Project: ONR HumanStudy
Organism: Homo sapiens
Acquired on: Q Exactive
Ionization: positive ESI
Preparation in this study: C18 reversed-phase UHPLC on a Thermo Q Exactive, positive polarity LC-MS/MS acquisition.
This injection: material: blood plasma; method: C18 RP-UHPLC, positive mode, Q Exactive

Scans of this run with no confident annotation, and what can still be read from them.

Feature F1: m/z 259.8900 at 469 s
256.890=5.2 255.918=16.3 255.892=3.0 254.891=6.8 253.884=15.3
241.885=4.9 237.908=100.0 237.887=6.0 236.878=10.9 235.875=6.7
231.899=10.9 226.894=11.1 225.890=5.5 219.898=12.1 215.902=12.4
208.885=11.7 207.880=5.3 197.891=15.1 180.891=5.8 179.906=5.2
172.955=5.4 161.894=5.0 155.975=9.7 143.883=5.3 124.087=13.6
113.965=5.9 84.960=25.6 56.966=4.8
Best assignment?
Likely inorganic or metal-containing ion. Confidence 0.80.

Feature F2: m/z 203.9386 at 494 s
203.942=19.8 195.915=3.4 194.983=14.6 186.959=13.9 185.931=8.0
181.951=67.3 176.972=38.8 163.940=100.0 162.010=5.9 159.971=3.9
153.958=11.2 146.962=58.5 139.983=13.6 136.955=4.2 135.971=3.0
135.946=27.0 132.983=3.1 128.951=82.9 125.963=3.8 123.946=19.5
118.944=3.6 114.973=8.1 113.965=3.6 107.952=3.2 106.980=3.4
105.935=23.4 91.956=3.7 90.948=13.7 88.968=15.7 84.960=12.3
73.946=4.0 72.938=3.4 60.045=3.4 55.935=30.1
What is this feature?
Likely inorganic or metal-containing ion. Confidence 0.80.

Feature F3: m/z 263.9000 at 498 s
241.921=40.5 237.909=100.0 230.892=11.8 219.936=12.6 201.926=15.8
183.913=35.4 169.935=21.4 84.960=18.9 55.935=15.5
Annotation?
Likely inorganic or metal-containing ion. Confidence 0.80.

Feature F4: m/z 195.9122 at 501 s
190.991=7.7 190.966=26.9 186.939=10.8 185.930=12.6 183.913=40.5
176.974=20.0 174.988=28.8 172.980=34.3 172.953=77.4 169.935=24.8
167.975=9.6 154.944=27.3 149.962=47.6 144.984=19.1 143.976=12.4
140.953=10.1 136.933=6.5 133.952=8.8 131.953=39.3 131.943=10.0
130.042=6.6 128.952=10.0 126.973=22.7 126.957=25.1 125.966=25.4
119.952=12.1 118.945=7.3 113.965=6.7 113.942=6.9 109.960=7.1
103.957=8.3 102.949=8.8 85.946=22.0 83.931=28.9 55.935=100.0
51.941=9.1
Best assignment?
Likely inorganic or metal-containing ion. Confidence 0.80.
